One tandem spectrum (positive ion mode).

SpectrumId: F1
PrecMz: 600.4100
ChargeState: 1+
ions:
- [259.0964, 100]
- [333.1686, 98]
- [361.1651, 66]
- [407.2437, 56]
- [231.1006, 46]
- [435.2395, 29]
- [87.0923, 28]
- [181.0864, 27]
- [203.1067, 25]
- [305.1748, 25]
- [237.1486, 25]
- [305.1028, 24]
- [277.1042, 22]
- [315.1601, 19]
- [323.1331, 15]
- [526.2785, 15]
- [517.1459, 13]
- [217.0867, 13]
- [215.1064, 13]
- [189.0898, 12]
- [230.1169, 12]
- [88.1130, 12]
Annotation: By mass alone: 87.0923 C4H11N2+. Eluted at 636 s.

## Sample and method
Organism or sample type: Mus musculus
Acquired on: Q Exactive
Preparation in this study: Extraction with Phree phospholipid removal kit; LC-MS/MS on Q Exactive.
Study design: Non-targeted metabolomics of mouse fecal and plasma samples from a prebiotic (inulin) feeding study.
Material: plasma
Treatment: inulin prebiotic
Extract: Phree phospholipid removal kit
Data set: Plasma and Fecal Samples
